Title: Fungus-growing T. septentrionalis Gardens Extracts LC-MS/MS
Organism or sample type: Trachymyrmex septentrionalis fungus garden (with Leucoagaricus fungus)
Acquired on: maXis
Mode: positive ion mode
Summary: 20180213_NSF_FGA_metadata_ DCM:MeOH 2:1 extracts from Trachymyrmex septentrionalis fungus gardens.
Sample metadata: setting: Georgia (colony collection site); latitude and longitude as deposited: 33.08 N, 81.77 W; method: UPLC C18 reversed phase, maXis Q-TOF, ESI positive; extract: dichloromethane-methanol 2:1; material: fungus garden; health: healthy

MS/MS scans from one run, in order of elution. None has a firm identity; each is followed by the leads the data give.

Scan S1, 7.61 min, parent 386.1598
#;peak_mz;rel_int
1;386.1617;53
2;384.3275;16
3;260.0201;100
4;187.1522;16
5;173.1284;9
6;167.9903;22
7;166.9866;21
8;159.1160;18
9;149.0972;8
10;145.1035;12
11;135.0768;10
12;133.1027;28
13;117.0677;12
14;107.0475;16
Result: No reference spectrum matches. No formula scored well. Low-mass fragments fit 149.0972 C10H13O+.

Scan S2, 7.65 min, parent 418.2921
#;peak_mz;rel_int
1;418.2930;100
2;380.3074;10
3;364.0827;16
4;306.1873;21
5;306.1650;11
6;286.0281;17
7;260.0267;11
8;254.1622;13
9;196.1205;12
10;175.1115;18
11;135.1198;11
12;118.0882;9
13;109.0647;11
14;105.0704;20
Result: Tentative composition C25H40NO4+. This scan alone may not settle the call.

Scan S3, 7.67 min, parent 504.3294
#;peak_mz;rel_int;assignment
1;504.3317;100;
2;448.2667;6;C23H39NNaO6+ loss of C4H8
3;444.3087;30;C25H43NNaO4+ loss of C2H4O2
4;392.2026;12;C19H31NNaO6+
5;305.1772;9;C18H25O4+
6;254.1400;10;C13H20NO4+
7;237.1345;8;
8;236.1310;23;
9;216.0987;6;C11H15NNaO2+
10;208.1314;8;C10H19NNaO2+
11;190.1262;12;
12;163.1142;7;
13;145.1267;7;
14;145.0993;6;
Result: Ion C27H47NNaO6+, likely [M+Na]+ of C27H47NO6; structure open. This scan alone may not settle the call. Estimated probability 0.86.

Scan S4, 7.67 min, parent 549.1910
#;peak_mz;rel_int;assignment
1;473.8737;14;
2;397.0533;14;
3;396.0547;16;
4;395.0536;80;C17H19N2O3S3+
5;377.0479;29;C17H17N2O2S3+
6;319.2001;15;
7;228.0675;100;
8;198.0596;12;C9H12NO2S+
9;185.0428;25;
10;184.0378;26;C9H12S2+•
11;167.9922;97;
12;155.0176;86;
13;119.0747;15;
14;109.0665;17;
Result: Ion C27H37N2O4S3+, likely [M+H]+ of C27H36N2O4S3; structure open. Estimated probability 0.75.

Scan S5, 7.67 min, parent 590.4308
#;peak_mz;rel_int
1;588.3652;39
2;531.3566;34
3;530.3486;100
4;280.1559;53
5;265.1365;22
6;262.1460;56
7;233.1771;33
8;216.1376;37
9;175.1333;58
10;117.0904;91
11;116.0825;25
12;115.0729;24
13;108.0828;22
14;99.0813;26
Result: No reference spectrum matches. No formula scored well. Losses from the precursor: C3H9N to 531.3566. Low-mass fragments fit 99.0813 C6H11O+.

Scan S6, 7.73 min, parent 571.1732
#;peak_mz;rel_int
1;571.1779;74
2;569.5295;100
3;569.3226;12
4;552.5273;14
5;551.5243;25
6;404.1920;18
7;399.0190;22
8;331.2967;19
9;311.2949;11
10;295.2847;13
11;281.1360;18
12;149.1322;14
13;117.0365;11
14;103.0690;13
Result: Tentative composition C27H36N2NaO4S3+. Another ion of the same compound would help confirm this.

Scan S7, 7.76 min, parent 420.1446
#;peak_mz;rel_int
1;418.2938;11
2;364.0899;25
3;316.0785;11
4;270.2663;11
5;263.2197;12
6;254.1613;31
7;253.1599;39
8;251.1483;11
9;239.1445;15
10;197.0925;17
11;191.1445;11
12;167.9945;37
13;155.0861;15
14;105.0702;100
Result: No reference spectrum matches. No formula scored well. Low-mass fragments fit 155.0861 C12H11+, 105.0702 C8H9+.

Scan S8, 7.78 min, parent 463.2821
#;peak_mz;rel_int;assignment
1;463.2825;100;C28H40NaO4+ precursor
2;356.2307;12;C21H33NaO3+•
3;355.2243;52;
4;131.0459;3;C7H8NaO+
Result: Ion C28H40NaO4+, likely [M+Na]+ of C28H40O4; structure open. Estimated probability 0.75.
Possible structures for C28H40O4 [M+Na]+ (probability): Jiangxienone, CC(C)C(C)C=CC(C)C1CCC2C(=CC(=O)OC3(C)CCC=CC3=O)C(=O)CCC21C, p=0.48 | none of these, p=0.52

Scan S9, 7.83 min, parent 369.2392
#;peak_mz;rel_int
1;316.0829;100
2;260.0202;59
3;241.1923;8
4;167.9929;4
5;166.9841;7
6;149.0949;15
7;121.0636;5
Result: Tentative composition C22H34NaO3+. Another ion of the same compound would help confirm this. Some main peaks are unassigned, so the spectrum may be mixed.

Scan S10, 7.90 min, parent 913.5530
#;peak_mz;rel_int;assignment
1;457.2724;32;C31H37O3+
2;439.2654;36;C31H35O2+
3;357.1876;21;C25H25O2+
4;339.1786;27;C18H27O6+
5;329.2336;14;C18H33O5+
6;321.1670;17;
7;230.1475;23;
8;229.1421;76;C12H21O4+
9;211.1331;88;C12H19O3+
10;193.1203;15;
11;175.1110;15;C12H15O+
12;147.0652;31;C6H11O4+
13;129.0554;100;C6H9O3+
14;111.0450;27;C6H7O2+
Result: Tentative composition C48H81O16+. This scan alone may not settle the call. Estimated probability 0.81.

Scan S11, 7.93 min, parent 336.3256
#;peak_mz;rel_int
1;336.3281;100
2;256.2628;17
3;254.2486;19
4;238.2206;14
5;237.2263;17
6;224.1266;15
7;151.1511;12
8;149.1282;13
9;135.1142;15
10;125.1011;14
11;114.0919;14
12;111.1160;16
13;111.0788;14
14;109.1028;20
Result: Tentative composition C22H42NO+.

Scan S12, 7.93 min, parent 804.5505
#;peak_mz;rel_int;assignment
1;804.5515;60;C44H80NNaO8P+ precursor
2;747.4797;11;
3;746.4831;22;C41H72NaO8P+•
4;745.4739;59;C41H71NaO8P+ loss of C3H9N
5;623.4884;18;
6;622.4854;39;
7;621.4855;100;
8;600.5078;18;
9;599.5045;30;
10;465.2441;8;
11;210.1148;5;
12;184.0703;23;
13;146.9814;89;C2H5NaO4P+
14;123.1167;7;C9H15+
Result: A weak lead: PC 36:4, C44H80NO8P, [M+Na]+. Estimated probability 0.59.

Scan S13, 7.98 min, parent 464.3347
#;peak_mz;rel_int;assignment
1;464.3304;29;
2;431.8231;21;
3;352.2224;22;C20H32O5+•
4;306.2015;19;
5;251.1413;43;C18H19O+
6;250.1423;100;C14H20NO3+
7;232.1370;21;
8;191.1034;41;
9;190.1233;32;C12H16NO+
10;173.0990;28;
11;161.0788;19;
12;153.0344;20;
13;149.0971;90;C10H13O+
14;131.0882;19;
Result: Tentative composition C27H46NO5+. Estimated probability 0.62.

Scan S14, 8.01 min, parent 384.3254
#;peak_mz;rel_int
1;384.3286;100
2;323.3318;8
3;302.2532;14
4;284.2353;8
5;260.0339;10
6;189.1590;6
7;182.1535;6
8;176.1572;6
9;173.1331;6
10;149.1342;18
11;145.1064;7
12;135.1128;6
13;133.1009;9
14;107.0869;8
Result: Tentative composition C26H42NO+.

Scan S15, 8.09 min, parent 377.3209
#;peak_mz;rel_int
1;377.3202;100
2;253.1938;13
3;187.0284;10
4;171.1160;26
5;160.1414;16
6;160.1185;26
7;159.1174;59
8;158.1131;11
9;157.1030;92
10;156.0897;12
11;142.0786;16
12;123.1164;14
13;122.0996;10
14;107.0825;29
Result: Tentative composition C28H41+. This scan alone may not settle the call.

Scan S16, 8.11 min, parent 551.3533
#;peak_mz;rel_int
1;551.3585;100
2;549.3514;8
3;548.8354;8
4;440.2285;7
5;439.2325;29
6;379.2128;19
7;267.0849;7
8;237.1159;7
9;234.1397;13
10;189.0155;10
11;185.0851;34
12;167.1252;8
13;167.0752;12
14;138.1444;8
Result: Tentative composition C29H52NaO8+. This scan alone may not settle the call.

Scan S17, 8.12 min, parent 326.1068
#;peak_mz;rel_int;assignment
1;324.3292;6;
2;243.2469;5;
3;242.2485;20;
4;201.9640;4;
5;200.9689;16;
6;199.9649;100;C7H6NS3+
7;166.9863;30;C7H5NS2+•
8;165.9781;38;C7H4NS2+
Result: Tentative composition C16H24NS3+. Estimated probability 0.53.

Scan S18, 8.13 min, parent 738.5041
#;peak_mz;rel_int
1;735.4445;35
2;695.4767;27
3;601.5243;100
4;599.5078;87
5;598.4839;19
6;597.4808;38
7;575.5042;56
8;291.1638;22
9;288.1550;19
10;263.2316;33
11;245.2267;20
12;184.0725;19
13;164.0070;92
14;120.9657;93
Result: Tentative composition C39H74NNaO8P+.

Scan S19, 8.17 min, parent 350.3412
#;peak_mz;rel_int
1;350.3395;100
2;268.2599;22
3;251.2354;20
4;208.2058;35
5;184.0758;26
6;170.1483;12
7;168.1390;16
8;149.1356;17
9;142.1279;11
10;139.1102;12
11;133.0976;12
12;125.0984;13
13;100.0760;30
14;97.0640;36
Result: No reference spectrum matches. Tentative formulas, best first: C23H44NO+ 0.60. The first would be C23H43NO as [M+H]+. If C23H44NO+: main product ions: 251.2354 C17H31O+, 208.2058 C14H26N+, 168.1390 C10H18NO+, 100.0760 C5H10NO+, 97.0640 C6H9O+.

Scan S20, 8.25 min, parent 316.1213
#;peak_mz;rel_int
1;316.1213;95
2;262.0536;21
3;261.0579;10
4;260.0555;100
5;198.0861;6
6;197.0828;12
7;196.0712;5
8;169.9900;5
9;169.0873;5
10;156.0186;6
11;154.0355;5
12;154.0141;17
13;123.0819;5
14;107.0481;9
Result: Composition C17H19ClN3O+; not identified further. This scan alone may not settle the call. Some main peaks are unassigned, so the spectrum may be mixed.

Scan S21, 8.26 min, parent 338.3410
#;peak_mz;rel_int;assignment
1;338.3412;17;C22H44NO+ precursor
2;336.3236;6;
3;257.2663;18;
4;256.2632;100;C16H34NO+ loss of C6H10
Result: Tentatively N-cyclohexylhexadecanamide, CCCCCCCCCCCCCCCC(=O)NC1CCCCC1 or a related isomer (C22H43NO, [M+H]+). This scan alone may not settle the call. Estimated probability 0.67.
Possible structures for C22H43NO [M+H]+ (probability): N-cyclohexylhexadecanamide, CCCCCCCCCCCCCCCC(=O)NC1CCCCC1, p=0.67 | none of these, p=0.33

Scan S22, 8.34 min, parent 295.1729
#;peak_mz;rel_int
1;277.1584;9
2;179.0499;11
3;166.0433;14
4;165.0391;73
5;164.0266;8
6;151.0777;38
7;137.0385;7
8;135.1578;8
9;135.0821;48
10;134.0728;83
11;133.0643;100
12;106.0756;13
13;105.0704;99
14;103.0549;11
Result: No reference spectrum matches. Tentative formulas, best first: C13H27O7+ 0.62. The first would be C13H26O7 as [M+H]+. If C13H27O7+: assigned ions: 165.0391 C5H9O6+, 133.0643 C9H9O+, 105.0704 C8H9+, 103.0549 C8H7+.

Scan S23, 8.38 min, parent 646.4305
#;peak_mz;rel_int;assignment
1;646.4269;100;
2;644.4245;5;
3;587.4044;12;
4;586.4068;35;C33H57NNaO6+ loss of C2H4O2
5;534.3012;11;C27H45NNaO8+
6;526.3829;5;
7;474.2822;18;C25H41NNaO6+
8;414.2627;5;C23H37NNaO4+
9;280.1538;14;
10;262.1426;12;
11;244.1349;7;C15H18NO2+
12;234.1473;8;
13;216.1373;6;
14;216.1033;4;C13H14NO2+
Result: Tentative composition C35H61NNaO8+. Estimated probability 0.69.

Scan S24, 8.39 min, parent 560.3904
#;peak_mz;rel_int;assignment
1;560.3898;100;C31H55NNaO6+ precursor
2;558.3727;9;
3;501.3722;12;
4;500.3683;29;C29H51NNaO4+ loss of C2H4O2
5;448.2654;18;C23H39NNaO6+
6;389.2495;7;
7;388.2434;28;C21H35NNaO4+
8;305.1729;15;
9;254.1396;15;C13H20NO4+
10;236.1281;15;C13H18NO3+
11;234.1141;7;C13H16NO3+
12;218.1161;8;
13;197.0833;6;C13H11NO+•
14;190.1209;13;C10H17NNaO+
Result: Ion C31H55NNaO6+, likely [M+Na]+ of C31H55NO6; structure open. Estimated probability 0.82.

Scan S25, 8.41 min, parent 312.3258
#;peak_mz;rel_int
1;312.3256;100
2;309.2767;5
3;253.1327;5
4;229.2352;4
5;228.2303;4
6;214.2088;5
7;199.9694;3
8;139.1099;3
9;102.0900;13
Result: Tentative composition C20H42NO+. This scan alone may not settle the call.

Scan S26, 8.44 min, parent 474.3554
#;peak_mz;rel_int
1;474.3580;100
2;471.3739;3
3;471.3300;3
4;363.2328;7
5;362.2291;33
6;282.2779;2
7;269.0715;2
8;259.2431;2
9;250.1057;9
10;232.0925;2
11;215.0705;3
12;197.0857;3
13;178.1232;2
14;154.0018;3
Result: Tentative composition C29H48NO4+. This scan alone may not settle the call.

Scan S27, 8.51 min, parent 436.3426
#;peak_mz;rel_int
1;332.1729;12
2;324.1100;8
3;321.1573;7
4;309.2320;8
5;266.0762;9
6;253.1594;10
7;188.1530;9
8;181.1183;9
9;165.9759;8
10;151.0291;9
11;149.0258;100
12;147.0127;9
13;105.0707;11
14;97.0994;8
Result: Tentative composition C26H46NO4+.

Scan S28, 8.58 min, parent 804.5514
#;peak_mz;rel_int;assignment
1;804.5450;48;C46H79NO8P+ precursor
2;802.5541;31;
3;802.4982;23;
4;747.4907;24;C43H72O8P+ loss of C3H7N
5;746.4733;34;C42H69NO8P+ loss of C4H10
6;745.4848;65;C43H70O8P+ loss of C3H9N
7;622.4715;21;
8;621.4856;61;
9;600.5122;25;
10;599.4952;26;
11;414.2688;31;
12;413.2681;20;
13;184.0745;53;
14;146.9829;100;
Result: Tentative composition C46H79NO8P+. Estimated probability 0.75.

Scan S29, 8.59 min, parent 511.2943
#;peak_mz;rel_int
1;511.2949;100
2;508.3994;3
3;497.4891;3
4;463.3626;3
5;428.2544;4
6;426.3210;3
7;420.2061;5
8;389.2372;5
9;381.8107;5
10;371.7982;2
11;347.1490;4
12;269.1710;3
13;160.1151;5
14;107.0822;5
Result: Composition C29H45NaO4P+; not identified further. Another ion of the same compound would help confirm this.
